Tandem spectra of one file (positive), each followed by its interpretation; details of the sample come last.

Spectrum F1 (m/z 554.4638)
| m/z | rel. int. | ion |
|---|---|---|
| 83.0858 | 3 |  |
| 85.1014 | 35 | C6H13+ |
| 87.0443 | 7 | C4H7O2+ |
| 89.0599 | 100 |  |
| 97.1013 | 6 | C7H13+ |
| 99.1170 | 4 | C7H15+ |
| 111.1170 | 4 |  |
| 117.0911 | 6 | C6H13O2+ |
| 131.1069 | 10 | C7H15O2+ |
| 133.0861 | 4 |  |
| 169.1953 | 3 |  |
| 177.1124 | 8 |  |
| 257.2479 | 20 | C16H33O2+ |
| 301.2738 | 3 |  |
What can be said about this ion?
Ion C29H64NO8+, likely [M+NH4]+ of C29H60O8; structure open. (p = 0.99). Retention 7.3 min.
Candidates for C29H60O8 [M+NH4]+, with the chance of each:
CCCCCCCCCCCCOCCOCCOCCOCCOCCOCCOCCOC(C)C: 0.30
CCCCCCCCCCCCOCCOCCOCCOCCOCCOCCOCCOCCC (in silico): 0.06
none of these: 0.64

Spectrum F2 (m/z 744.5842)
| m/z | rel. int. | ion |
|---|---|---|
| 83.0858 | 5 | C6H11+ |
| 85.1014 | 49 | C6H13+ |
| 87.0443 | 17 | C4H7O2+ |
| 89.0599 | 100 | C4H9O2+ |
| 97.1014 | 10 | C7H13+ |
| 99.1170 | 6 | C7H15+ |
| 111.1170 | 7 | C8H15+ |
| 117.0912 | 32 | C6H13O2+ |
| 133.0861 | 21 | C6H13O3+ |
| 169.1955 | 5 | C12H25+ |
| 177.1125 | 11 | C8H17O4+ |
| 213.2217 | 5 | C14H29O+ |
| 257.2479 | 13 | C16H33O2+ |
| 301.2743 | 10 | C18H37O3+ |
Annotation?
[M+NH4]+ of C38H78O12; a weak lead is CCCCCCCCCCCCCCCCOCCOCCOCCOCCOCCOCCOCCOCCOCCOCCOCCO or something close to it. Class: Organooxygen compounds. (p = 0.52). Retention 7.4 min.

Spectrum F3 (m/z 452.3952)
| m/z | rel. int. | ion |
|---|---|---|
| 83.0858 | 3 |  |
| 85.1014 | 21 | C6H13+ |
| 87.0443 | 2 |  |
| 89.0599 | 100 |  |
| 97.1014 | 4 |  |
| 107.0705 | 2 |  |
| 111.1171 | 2 |  |
| 133.0861 | 44 |  |
| 151.0967 | 3 |  |
| 177.1124 | 7 |  |
| 195.1228 | 3 |  |
| 239.1492 | 13 | C10H23O6+ |
| 285.2794 | 2 |  |
| 435.3687 | 17 | C24H51O6+ (loss of NH3) |
Best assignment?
[M+NH4]+ of C24H50O6; a weak lead is CCCCCCCCCCCCCCOCCOCCOCCOCCOCCO or something close to it. (p = 0.54). Retention 7.3 min.
Candidates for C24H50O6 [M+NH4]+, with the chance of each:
CCCCCCCCCCCCCCOCCOCCOCCOCCOCCO: 0.54
none of these: 0.46

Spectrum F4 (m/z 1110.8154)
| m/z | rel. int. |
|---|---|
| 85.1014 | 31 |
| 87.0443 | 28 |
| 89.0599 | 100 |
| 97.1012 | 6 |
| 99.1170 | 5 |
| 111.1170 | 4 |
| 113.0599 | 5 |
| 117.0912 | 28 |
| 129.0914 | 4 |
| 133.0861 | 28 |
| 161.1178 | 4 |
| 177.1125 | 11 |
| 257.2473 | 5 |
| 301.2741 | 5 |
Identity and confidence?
Low-mass fragments fit 133.0861 C6H13O3+, 117.0912 C6H13O2+, 99.1170 C7H15+, 97.1012 C7H13+, 89.0599 C4H9O2+, 87.0443 C4H7O2+, 85.1014 C6H13+. Retention 7.3 min.

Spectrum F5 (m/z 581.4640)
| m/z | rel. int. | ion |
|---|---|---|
| 83.0858 | 6 | C6H11+ |
| 85.1014 | 73 | C6H13+ |
| 87.0443 | 15 | C4H7O2+ |
| 87.0806 | 5 | C5H11O+ |
| 89.0599 | 100 |  |
| 97.1014 | 11 | C7H13+ |
| 99.1169 | 8 | C7H15+ |
| 111.1170 | 7 | C8H15+ |
| 113.1327 | 5 | C8H17+ |
| 117.0912 | 23 | C6H13O2+ |
| 131.1068 | 5 | C7H15O2+ |
| 133.0861 | 16 |  |
| 169.1954 | 5 | C12H25+ |
| 177.1123 | 6 |  |
Annotation?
Ion formula probably C31H65O9+. Class: Organooxygen compounds. (p = 0.77). Retention 7.3 min.

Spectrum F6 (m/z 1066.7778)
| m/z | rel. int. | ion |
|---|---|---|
| 85.1015 | 29 | C6H13+ |
| 87.0442 | 25 | C4H7O2+ |
| 89.0600 | 100 |  |
| 90.0634 | 6 |  |
| 97.1013 | 7 | C7H13+ |
| 99.1172 | 6 | C7H15+ |
| 117.0913 | 25 | C6H13O2+ |
| 133.0860 | 25 |  |
| 177.1121 | 10 |  |
| 257.2474 | 5 | C16H33O2+ |
| 447.3513 | 4 |  |
| 620.3108 | 4 |  |
| 731.0373 | 4 |  |
| 887.1871 | 4 |  |
Annotation?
Ion formula probably C60H108NO14+. Retention 7.4 min.

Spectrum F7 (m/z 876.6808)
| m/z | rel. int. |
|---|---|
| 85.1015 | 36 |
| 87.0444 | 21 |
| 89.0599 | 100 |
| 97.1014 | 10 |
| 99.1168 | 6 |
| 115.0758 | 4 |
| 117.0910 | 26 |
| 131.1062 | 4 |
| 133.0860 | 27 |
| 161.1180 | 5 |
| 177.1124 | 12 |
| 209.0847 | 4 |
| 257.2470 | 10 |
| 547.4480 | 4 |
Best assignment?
Low-mass fragments fit 133.0860 C6H13O3+, 117.0910 C6H13O2+, 99.1168 C7H15+, 97.1014 C7H13+, 89.0599 C4H9O2+, 87.0444 C4H7O2+, 85.1015 C6H13+. Retention 7.3 min.

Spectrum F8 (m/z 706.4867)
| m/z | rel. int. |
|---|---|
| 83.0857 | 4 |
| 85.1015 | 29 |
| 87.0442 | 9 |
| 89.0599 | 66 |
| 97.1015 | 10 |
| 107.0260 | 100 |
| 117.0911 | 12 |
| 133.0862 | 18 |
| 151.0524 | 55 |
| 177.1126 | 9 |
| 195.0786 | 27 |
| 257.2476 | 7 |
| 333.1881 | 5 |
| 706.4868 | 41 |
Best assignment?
Low-mass fragments fit 133.0862 C6H13O3+, 117.0911 C6H13O2+, 97.1015 C7H13+, 89.0599 C4H9O2+, 87.0442 C4H7O2+, 85.1015 C6H13+. Retention 7.3 min.

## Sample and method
Organism listed for the study: Homo sapiens
Mass spectrometer: Q Exactive
Material: surface swab
Setting: house
Extract: ethanol
Title: Homechem LCMS data
